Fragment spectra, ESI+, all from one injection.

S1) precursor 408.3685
(195.1227,87) C8H19O5+
(177.1122,9)
(151.0966,10) C6H15O4+
(133.0859,43)
(107.0703,7) C4H11O3+
(89.0598,100)
(71.0858,3)
(57.0704,4) C4H9+
ID: Tentatively 2-[2-[2-(2-tetradecoxyethoxy)ethoxy]ethoxy]ethanol, CCCCCCCCCCCCCCOCCOCCOCCOCCO or a related isomer (C22H46O5, [M+NH4]+). Class: Organooxygen compounds. (p = 0.65). Observed at 6.3 min.
Structure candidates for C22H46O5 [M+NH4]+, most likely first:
- 2-[2-[2-(2-tetradecoxyethoxy)ethoxy]ethoxy]ethanol, CCCCCCCCCCCCCCOCCOCCOCCOCCO: 0.65
- none of these: 0.35

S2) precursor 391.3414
(384.8034,4)
(358.9614,5)
(314.0529,5)
(314.0226,6)
(313.9920,6)
(195.1226,58) C8H19O5+
(184.0742,6)
(151.0965,10) C6H15O4+
(149.0235,39)
(147.8871,4)
(133.0859,37)
(130.9160,5)
(107.0706,10) C4H11O3+
(89.0598,100)
(83.9619,4)
(71.0857,5) C5H11+
ID: Tentatively 2-[2-[2-(2-tetradecoxyethoxy)ethoxy]ethoxy]ethanol, CCCCCCCCCCCCCCOCCOCCOCCOCCO or a related isomer (C22H46O5, [M+H]+). Class: Organooxygen compounds. (p = 0.70). Observed at 6.3 min.
Structure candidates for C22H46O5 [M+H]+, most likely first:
- 2-[2-[2-(2-tetradecoxyethoxy)ethoxy]ethoxy]ethanol, CCCCCCCCCCCCCCOCCOCCOCCOCCO: 0.70
- none of these: 0.30

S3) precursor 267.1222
(267.1215,84) C14H19O5+ precursor
(209.0786,23)
(179.1051,13)
(159.0805,9) C11H11O+
(123.1166,10) C9H15+
(123.0803,9) C8H11O+
(123.0423,7)
(121.1012,10) C9H13+
(107.0490,100) C7H7O+
(98.9840,9)
(96.1196,6)
(95.0854,10) C7H11+
(91.8876,7)
(83.0493,19) C5H7O+
(71.0492,9) C4H7O+
(55.0549,6) C4H7+
ID: Ion formula C14H19O5+; adduct and structure open. This scan alone may not settle the call. (p = 0.93). Observed at 6.4 min.

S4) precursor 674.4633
(672.0483,5)
(527.2988,7)
(471.2389,8)
(433.1854,7) C23H29O8+
(415.1762,19)
(323.1859,84) C18H27O5+
(268.1267,5)
(267.1227,100) C14H19O5+
(219.1741,12) C15H23O+ (*Cc1cc(C(C)(C)C)c(O)c(C(C)(C)C)c1)
(163.1122,28) C11H15O+
(149.0598,18) C9H9O2+
(107.0493,19) C7H7O+ hydroxybenzyl
(83.0494,13) C5H7O+
(56.9543,3)
ID: Likely CC(C)(C)c1cc(CCC(=O)OCC(CO)(CO)COC(=O)CCc2cc(C(C)(C)C)c(O)c(C(C)(C)C)c2)cc(C(C)(C)C)c1O (C39H60O8, [M+NH4]+). Class: Benzene and substituted derivatives. (p = 0.76). Observed at 6.4 min.
Structure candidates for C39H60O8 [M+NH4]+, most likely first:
- CC(C)(C)c1cc(CCC(=O)OCC(CO)(CO)COC(=O)CCc2cc(C(C)(C)C)c(O)c(C(C)(C)C)c2)cc(C(C)(C)C)c1O: 0.76
- none of these: 0.24

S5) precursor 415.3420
(314.0013,19)
(313.9680,7)
(141.9118,6)
(131.0703,17) C6H11O3+
(130.9098,5)
(123.1170,13) C9H15+
(119.0855,26) C9H11+
(111.1167,13) C8H15+
(109.1013,23) C8H13+
(97.1011,24) C7H13+
(95.0854,45) C7H11+
(85.1011,37) C6H13+
(83.0855,28) C6H11+
(81.0701,30) C6H9+
(75.0443,93) C3H7O2+
(71.0859,38) C5H11+
(69.0703,12) C5H9+
(67.0546,18) C5H7+
(57.0704,66) C4H9+
(57.0340,100) C3H5O+
(55.0547,7) C4H7+
ID: Ion C24H47O5+, likely [M+H]+ of C24H46O5; structure open. Class: Glycerolipids. (p = 0.81). Observed at 6.5 min.
Structure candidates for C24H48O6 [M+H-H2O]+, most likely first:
- 3-(2,3-Dihydroxypropoxy)-2-hydroxypropyl stearate, CCCCCCCCCCCCCCCCCC(=O)OCC(O)COCC(O)CO: 0.11
- [2-(2,3-dihydroxypropoxy)-3-hydroxypropyl] octadecanoate, CCCCCCCCCCCCCCCCCC(=O)OCC(CO)OCC(O)CO: 0.03
- none of these: 0.86

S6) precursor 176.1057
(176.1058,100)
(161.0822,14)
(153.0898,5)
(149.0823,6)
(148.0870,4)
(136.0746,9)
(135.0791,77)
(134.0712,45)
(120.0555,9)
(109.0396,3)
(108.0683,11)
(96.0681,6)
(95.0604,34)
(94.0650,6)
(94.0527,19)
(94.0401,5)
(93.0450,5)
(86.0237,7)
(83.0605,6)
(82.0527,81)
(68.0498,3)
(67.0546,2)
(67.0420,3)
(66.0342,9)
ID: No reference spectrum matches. No confident formula. Small ions: 161.0822 C8H9N4+, 149.0823 C7H9N4+, 134.0712 C7H8N3+, 120.0555 C6H6N3+, 94.0650 C6H8N+, 66.0342 C4H4N+. Observed at 10.0 min.

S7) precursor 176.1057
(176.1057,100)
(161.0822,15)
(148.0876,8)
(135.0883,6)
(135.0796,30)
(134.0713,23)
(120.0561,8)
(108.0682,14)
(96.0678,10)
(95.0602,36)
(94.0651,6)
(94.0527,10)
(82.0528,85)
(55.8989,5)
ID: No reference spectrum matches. No confident formula. Small ions: 161.0822 C8H9N4+, 134.0713 C7H8N3+, 120.0561 C6H6N3+, 94.0651 C6H8N+. Observed at 10.8 min.

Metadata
Sample origin: Homo sapiens
Mass spectrometer: Q Exactive
Clinical group: osteoarthritis
Material: plasma
Data set: 05122022 Osteoarthritis plasma
